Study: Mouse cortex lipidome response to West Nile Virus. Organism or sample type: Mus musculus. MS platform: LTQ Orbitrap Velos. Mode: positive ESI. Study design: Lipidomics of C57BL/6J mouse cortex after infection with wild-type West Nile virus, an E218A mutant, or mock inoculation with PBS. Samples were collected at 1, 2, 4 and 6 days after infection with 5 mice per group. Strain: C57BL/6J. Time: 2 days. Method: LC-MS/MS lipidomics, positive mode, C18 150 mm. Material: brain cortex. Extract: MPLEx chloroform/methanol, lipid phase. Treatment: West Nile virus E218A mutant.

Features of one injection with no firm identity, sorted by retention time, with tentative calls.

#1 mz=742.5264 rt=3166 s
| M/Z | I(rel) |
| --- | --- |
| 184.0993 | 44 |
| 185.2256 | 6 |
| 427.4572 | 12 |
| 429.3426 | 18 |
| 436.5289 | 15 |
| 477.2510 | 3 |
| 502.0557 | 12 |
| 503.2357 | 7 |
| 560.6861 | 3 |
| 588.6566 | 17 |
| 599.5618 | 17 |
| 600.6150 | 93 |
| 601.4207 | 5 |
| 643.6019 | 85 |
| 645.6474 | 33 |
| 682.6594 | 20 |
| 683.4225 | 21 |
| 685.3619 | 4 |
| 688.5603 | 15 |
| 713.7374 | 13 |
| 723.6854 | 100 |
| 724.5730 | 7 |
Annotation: Tentative composition C41H75NO8P+. The selected precursor is its M+2 isotope peak.

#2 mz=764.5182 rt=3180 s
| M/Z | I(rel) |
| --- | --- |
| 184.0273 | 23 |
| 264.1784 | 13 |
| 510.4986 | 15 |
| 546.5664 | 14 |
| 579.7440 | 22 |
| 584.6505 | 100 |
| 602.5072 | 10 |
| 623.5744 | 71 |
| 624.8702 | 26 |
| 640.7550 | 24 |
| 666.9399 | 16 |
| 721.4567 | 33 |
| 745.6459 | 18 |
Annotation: Tentative composition C43H75NO8P+.

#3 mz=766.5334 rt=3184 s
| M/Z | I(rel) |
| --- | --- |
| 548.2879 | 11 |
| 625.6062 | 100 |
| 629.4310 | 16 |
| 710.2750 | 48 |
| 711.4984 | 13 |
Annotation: The ion is C43H77NO8P+. This scan alone may not settle the call.

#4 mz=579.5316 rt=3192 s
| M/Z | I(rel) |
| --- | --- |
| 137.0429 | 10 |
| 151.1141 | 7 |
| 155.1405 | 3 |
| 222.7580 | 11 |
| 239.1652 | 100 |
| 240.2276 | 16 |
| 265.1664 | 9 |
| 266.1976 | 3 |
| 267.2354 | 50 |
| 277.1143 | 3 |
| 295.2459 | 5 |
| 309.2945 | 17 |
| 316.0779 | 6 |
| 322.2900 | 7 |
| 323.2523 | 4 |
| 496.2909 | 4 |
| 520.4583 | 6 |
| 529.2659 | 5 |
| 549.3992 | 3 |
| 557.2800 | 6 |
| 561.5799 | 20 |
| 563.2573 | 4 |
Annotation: The ion is C37H71O4+. This scan alone may not settle the call.

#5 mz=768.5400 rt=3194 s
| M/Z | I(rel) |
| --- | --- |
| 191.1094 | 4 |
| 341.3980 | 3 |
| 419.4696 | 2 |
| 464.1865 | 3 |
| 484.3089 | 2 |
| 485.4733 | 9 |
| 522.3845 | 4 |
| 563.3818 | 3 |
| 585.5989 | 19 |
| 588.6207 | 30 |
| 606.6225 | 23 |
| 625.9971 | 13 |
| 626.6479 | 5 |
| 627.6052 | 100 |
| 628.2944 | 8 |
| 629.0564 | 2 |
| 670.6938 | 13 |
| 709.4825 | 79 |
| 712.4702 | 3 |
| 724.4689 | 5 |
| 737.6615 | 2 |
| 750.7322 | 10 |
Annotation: Tentative composition C43H77NO8P+. The selected precursor is its M+2 isotope peak.

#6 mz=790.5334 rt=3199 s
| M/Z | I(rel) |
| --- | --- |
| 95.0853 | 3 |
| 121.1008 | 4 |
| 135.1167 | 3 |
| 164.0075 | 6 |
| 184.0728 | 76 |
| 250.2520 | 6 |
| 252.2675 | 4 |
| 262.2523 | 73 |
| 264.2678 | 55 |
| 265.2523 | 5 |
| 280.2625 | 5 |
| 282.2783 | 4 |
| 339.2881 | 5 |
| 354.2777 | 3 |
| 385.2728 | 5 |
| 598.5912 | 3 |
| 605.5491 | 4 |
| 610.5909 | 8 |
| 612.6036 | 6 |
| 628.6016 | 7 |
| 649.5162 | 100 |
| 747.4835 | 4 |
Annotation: The ion is C45H77NO8P+. Likely class: Glycerophospholipids. (p = 0.99).
Fragment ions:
- 121.1008: C9H13+
- 184.0728: C5H15NO4P+
- 250.2520: C17H32N+
- 252.2675: C17H34N+
- 262.2523: C18H32N+
- 264.2678: C18H34N+
- 265.2523: C18H33O+
- 280.2625: C18H34NO+
- 282.2783: C18H36NO+
- 339.2881: C21H39O3+
- 385.2728: C25H37O3+
- 605.5491: C39H73O4+
- 610.5909: C42H76NO+

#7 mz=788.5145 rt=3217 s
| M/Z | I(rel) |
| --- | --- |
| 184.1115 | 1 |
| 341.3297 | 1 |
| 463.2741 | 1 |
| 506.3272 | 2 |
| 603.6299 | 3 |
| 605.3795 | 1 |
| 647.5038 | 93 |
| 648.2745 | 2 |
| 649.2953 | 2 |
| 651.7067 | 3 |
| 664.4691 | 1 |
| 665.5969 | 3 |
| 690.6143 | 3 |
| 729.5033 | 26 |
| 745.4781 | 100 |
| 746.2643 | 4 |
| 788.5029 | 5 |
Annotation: Ion C43H76NNaO8P+, likely [M+Na]+ of C43H76NO8P; structure open. Likely class: Glycerophospholipids. This scan alone may not settle the call. (p = 0.78).
Fragment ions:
- 647.5038: C39H70NO4P+•
- 729.5033: C41H73NNaO6P+•
- 745.4781: C41H71NaO8P+ (loss of C2H5N)

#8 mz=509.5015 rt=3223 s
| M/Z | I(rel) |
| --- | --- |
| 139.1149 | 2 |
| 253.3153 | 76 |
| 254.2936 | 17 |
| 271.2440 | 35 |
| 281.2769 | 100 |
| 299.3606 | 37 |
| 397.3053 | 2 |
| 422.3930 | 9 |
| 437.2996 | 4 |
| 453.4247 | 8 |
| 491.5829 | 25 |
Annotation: The ion is C32H65N2O2+. This scan alone may not settle the call. Much of the strong signal is not assigned to this ion.

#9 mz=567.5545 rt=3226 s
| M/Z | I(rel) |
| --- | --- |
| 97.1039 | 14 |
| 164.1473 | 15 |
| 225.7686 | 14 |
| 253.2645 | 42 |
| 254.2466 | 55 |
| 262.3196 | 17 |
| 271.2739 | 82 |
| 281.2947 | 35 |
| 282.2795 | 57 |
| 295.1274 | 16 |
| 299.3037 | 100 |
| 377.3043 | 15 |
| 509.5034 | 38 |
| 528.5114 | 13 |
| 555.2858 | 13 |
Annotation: Ranked ion formulas (unconfirmed): C34H71N4O2+, score 0.34. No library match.

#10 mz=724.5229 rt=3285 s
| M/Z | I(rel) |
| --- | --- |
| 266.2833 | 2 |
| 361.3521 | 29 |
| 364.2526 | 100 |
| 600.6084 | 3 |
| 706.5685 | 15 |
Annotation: Tentative composition C41H75NO7P+. Likely class: Glycerophospholipids. (p = 0.88)

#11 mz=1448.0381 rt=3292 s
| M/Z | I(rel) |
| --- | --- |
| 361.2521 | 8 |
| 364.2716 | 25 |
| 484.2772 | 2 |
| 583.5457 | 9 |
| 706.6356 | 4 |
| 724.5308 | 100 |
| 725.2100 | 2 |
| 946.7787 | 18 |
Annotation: Tentative composition C82H149N2O14P2+. Another ion of the same compound would help confirm this. Much of the strong signal is not assigned to this ion.

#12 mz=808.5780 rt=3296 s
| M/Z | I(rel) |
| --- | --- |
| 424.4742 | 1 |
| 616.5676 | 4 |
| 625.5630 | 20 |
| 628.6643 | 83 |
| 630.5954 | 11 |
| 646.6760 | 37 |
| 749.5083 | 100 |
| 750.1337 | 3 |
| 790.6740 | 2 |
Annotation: A weak lead: PC 36:2, C44H84NO8P, [M+Na]+. (p = 0.59).
Fragment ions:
- 625.5630: C37H79NaO3P+
- 749.5083: C41H75NaO8P+ (loss of C3H9N)

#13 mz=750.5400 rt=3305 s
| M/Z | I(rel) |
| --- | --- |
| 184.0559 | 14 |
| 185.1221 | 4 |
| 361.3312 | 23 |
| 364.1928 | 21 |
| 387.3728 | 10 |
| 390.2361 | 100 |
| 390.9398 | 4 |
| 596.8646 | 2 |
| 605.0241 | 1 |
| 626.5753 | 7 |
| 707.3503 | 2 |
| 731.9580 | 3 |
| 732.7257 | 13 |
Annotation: Tentative composition C43H77NO7P+. This scan alone may not settle the call.

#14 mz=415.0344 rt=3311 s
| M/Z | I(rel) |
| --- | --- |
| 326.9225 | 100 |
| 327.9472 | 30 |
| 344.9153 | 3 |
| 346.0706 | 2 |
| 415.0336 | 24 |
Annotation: Reads as inorganic or metal-containing ion. (p = 0.65)

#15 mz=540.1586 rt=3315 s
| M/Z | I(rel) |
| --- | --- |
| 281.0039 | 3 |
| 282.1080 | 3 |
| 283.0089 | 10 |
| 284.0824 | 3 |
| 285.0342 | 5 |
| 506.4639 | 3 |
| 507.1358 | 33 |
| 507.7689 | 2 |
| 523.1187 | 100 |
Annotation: Ranked ion formulas (unconfirmed): C22H32NNaO11P+, score 0.12. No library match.
